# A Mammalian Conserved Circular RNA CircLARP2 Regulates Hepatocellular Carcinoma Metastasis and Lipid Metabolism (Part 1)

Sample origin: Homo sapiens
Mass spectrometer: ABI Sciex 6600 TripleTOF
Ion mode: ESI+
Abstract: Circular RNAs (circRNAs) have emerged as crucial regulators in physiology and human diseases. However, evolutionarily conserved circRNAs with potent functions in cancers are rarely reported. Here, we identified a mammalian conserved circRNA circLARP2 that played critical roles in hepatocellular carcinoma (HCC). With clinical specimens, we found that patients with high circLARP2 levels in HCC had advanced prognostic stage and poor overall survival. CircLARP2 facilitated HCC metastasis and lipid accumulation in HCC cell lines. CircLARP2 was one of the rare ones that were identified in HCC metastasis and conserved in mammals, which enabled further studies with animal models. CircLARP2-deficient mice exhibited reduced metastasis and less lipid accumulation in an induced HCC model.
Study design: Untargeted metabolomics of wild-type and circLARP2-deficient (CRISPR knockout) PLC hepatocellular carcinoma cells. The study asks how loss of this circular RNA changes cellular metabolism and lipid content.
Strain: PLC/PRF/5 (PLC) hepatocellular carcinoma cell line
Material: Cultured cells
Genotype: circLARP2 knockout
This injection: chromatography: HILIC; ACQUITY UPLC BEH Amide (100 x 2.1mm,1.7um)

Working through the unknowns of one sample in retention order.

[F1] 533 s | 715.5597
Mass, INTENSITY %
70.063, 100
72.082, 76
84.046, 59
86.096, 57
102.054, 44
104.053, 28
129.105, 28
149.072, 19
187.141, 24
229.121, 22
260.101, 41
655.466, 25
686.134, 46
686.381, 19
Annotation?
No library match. No confident formula. Fragments with one fitting formula: 102.054 C4H8NO2+, 86.096 C5H12N+, 84.046 C4H6NO+, 72.082 C4H10N+. Often a marker: 86.096 (leucine or isoleucine immonium), 84.046 (glutamate or glutamine fragment); isomers are possible.

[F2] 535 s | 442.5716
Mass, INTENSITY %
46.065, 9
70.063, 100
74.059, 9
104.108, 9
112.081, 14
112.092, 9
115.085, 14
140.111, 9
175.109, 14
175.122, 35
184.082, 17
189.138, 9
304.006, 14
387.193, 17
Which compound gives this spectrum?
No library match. No confident formula. Fragments with one fitting formula: 115.085 C5H11N2O+, 74.059 C3H8NO+, 46.065 C2H8N+.

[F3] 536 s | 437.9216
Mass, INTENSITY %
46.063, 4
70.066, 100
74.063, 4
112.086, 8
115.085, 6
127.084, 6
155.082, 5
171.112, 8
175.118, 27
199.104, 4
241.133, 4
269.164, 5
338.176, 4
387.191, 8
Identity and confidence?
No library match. No confident formula. Fragments with one fitting formula: 115.085 C5H11N2O+, 70.066 C4H8N+. Often a marker: 70.066 (proline immonium); isomers are possible.

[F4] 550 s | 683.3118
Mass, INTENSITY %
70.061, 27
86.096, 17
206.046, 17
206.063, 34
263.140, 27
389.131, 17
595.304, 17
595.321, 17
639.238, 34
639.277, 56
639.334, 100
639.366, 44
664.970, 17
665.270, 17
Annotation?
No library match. No confident formula. Fragments with one fitting formula: 86.096 C5H12N+. Often a marker: 86.096 (leucine or isoleucine immonium); isomers are possible. The spectrum may be mixed.

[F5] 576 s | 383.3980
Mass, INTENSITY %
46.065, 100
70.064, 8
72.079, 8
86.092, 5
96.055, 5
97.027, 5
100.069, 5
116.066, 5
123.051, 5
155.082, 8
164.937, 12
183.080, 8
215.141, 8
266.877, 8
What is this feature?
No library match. Formula candidates: C24H51N2O+ (score 0.13, explains 37%). Fragments with one fitting formula: 72.079 C4H10N+, 70.064 C4H8N+, 46.065 C2H8N+.

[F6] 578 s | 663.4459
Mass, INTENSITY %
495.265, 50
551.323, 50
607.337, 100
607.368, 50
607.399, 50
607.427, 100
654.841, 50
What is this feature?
Tentative composition C42H64O4P+. This scan alone may not settle the call.

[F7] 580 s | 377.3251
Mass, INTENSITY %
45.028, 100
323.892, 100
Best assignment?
Tentative composition C21H45O5+. Another ion of the same compound would help confirm this. Much of the strong signal is not assigned to this ion. The spectrum may be mixed.

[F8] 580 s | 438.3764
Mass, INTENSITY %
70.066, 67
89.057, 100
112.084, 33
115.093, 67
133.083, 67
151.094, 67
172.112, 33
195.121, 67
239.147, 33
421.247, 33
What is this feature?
Ion formula C23H52NO6+; adduct and structure open. This scan alone may not settle the call. Much of the strong signal is not assigned to this ion. The spectrum may be mixed.

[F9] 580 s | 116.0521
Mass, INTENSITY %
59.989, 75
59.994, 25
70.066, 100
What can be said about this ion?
C5H10NS+; most likely C5H9NS as [M+H]+. No structure assigned. This scan alone may not settle the call. Confidence 0.73. The spectrum may be mixed.
Ranked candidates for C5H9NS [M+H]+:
- Butyl isothiocyanate, CCCCN=C=S, p=15%
- other, p=85%
Peak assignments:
- 59.989 CH2NS+ loss of C4H8
- 70.066 C4H8N+ loss of CH2S

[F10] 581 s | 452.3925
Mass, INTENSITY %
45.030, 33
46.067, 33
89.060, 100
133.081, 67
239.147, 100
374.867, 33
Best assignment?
C24H54NO6+; most likely C24H50O6 as [M+NH4]+. No structure assigned. This scan alone may not settle the call. Confidence 0.91. The spectrum may be mixed.
Ranked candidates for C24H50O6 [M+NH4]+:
- CCCCCCCCCCCCCCOCCOCCOCCOCCOCCO, p=28%
- CCCCCCCCCCCCC(C)OCCOCCOCCOCCOCCO (in silico), p=6%
- other, p=66%
Peak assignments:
- 239.147 C10H23O6+

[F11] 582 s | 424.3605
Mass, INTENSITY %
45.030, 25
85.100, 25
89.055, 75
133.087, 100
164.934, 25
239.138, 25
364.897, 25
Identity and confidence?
Ion formula C22H50NO6+; adduct and structure open. This scan alone may not settle the call. The spectrum may be mixed.

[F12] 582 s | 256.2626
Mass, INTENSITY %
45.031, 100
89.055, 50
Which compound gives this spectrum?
Tentative composition C16H34NO+. This scan alone may not settle the call. Much of the strong signal is not assigned to this ion. The spectrum may be mixed.

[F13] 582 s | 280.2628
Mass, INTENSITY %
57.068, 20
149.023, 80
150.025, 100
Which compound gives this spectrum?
Tentative composition C18H34NO+. This spectrum alone may not be enough to confirm it. Much of the strong signal is not assigned to this ion. The spectrum may be mixed.

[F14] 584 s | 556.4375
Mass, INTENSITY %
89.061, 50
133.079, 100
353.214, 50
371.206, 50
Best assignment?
Ion formula C28H62NO9+; adduct and structure open. This scan alone may not settle the call. Much of the strong signal is not assigned to this ion. The spectrum may be mixed.

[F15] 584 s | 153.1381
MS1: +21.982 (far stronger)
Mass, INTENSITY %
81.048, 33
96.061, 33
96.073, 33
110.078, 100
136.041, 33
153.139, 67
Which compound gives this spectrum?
Tentative composition C9H17N2+. This scan alone may not settle the call. Much of the strong signal is not assigned to this ion.

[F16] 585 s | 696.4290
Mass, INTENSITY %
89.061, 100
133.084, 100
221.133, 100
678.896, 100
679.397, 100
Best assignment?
Tentative composition C30H66NO16+. This scan alone may not settle the call. The spectrum may be mixed.

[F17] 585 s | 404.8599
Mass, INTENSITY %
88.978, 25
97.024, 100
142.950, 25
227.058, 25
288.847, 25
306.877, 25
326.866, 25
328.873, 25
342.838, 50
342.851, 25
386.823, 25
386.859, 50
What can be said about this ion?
Likely inorganic or metal-containing ion. Confidence 0.65. The spectrum may be mixed.

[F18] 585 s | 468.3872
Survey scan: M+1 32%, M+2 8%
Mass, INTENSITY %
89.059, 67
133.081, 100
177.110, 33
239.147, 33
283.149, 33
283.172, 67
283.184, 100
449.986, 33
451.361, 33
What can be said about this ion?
Tentative composition C24H54NO7+. This scan alone may not settle the call. Much of the strong signal is not assigned to this ion.

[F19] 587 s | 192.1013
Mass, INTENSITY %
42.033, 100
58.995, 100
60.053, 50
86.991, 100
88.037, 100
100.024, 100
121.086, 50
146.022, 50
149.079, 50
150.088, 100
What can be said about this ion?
Tentative composition C11H14NO2+. This spectrum alone may not be enough to confirm it. Much of the strong signal is not assigned to this ion. The spectrum may be mixed.

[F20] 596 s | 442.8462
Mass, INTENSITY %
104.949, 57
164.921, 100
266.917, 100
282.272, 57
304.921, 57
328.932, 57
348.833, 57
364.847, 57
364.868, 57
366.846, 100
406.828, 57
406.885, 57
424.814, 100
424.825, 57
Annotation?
Likely inorganic or metal-containing ion. Confidence 0.65. The spectrum may be mixed.

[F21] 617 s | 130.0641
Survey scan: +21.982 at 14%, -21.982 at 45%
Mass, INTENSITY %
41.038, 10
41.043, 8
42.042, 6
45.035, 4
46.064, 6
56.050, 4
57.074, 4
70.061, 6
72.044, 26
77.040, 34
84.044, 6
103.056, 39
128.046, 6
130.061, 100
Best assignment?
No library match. No confident formula. Fragments with one fitting formula: 56.050 C3H6N+, 41.038 C3H5+.

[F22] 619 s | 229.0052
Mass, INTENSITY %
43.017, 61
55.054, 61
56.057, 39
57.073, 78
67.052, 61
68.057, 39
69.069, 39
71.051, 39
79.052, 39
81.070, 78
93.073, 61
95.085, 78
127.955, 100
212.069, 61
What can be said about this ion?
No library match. No confident formula. The spectrum may be mixed.

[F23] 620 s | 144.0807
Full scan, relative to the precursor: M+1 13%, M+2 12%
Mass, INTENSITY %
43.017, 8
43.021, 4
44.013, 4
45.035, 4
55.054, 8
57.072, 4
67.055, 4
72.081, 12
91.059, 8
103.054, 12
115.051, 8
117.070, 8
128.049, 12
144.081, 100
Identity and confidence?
Tentative composition C10H10N+.

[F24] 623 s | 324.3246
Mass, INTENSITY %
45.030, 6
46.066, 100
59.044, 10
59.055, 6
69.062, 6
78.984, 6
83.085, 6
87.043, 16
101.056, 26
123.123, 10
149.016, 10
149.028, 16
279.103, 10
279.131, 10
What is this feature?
Tentative composition C21H42NO+. Confidence 0.55. The spectrum may be mixed.
Peak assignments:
- 46.066 C2H8N+
- 83.085 C6H11+
